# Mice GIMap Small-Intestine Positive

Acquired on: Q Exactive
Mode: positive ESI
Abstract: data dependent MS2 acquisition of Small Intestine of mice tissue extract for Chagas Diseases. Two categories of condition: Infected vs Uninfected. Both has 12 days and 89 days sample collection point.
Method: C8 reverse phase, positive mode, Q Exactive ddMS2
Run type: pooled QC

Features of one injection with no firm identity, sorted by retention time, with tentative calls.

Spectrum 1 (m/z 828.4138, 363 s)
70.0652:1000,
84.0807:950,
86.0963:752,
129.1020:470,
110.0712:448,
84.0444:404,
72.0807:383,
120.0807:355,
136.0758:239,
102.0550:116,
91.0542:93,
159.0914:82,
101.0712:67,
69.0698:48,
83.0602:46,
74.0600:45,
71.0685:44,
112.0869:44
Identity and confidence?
Small ions: 159.0914 C10H11N2+, 136.0758 C8H10NO+, 129.1020 C6H13N2O+, 120.0807 C8H10N+, 110.0712 C5H8N3+, 102.0550 C4H8NO2+, 101.0712 C4H9N2O+, 91.0542 C7H7+, 86.0963 C5H12N+, 84.0807 C5H10N+, 84.0444 C4H6NO+, 72.0807 C4H10N+, 70.0652 C4H8N+. Possible markers: 136.0758 (tyrosine immonium), 120.0807 (phenylalanine immonium), 110.0712 (histidine immonium).

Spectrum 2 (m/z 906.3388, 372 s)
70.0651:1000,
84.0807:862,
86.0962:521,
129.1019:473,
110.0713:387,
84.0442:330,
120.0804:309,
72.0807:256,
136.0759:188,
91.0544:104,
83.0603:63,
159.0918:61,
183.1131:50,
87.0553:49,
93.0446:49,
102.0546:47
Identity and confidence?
Small ions: 159.0918 C10H11N2+, 136.0759 C8H10NO+, 129.1019 C6H13N2O+, 120.0804 C8H10N+, 110.0713 C5H8N3+, 91.0544 C7H7+, 86.0962 C5H12N+, 84.0807 C5H10N+, 84.0442 C4H6NO+, 83.0603 C4H7N2+, 72.0807 C4H10N+, 70.0651 C4H8N+. Possible markers: 136.0759 (tyrosine immonium), 120.0804 (phenylalanine immonium), 110.0713 (histidine immonium).

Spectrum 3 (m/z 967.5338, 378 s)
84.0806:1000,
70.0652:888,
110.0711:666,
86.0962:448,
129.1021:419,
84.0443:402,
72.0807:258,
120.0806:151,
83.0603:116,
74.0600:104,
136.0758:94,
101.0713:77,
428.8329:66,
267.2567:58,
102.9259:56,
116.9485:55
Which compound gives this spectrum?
Small ions: 136.0758 C8H10NO+, 129.1021 C6H13N2O+, 120.0806 C8H10N+, 110.0711 C5H8N3+, 101.0713 C4H9N2O+, 86.0962 C5H12N+, 84.0806 C5H10N+, 84.0443 C4H6NO+, 83.0603 C4H7N2+, 74.0600 C3H8NO+, 72.0807 C4H10N+, 70.0652 C4H8N+. Possible markers: 120.0806 (phenylalanine immonium), 110.0711 (histidine immonium), 86.0962 (leucine or isoleucine immonium).

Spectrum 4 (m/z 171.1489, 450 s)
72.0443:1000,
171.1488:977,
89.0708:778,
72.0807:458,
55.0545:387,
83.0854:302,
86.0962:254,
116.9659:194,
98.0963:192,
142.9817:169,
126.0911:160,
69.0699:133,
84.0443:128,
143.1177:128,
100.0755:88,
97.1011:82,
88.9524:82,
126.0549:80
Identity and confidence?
C9H19N2O+; most likely C9H18N2O as [M+H]+. No structure assigned.
Peak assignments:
- 55.0545 C4H7+
- 69.0699 C5H9+
- 72.0443 C3H6NO+ loss of C6H13N
- 72.0807 C4H10N+ loss of C5H9NO
- 83.0854 C6H11+ loss of C3H8N2O
- 84.0443 C4H6NO+ loss of C5H13N
- 86.0962 C5H12N+ loss of C4H7NO
- 89.0708 C3H9N2O+ loss of C6H10
- 97.1011 C7H13+ loss of C2H6N2O
- 98.0963 C6H12N+ loss of C3H7NO
- 100.0755 C5H10NO+ loss of C4H9N
- 126.0911 C7H12NO+ loss of C2H7N
- 143.1177 C7H15N2O+ loss of C2H4
- 171.1488 C9H19N2O+ (precursor)
Possible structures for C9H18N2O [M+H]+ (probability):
- 3-Cyclohexyl-1,1-dimethylurea, CN(C)C(=O)NC1CCCCC1 0.18
- other 0.82
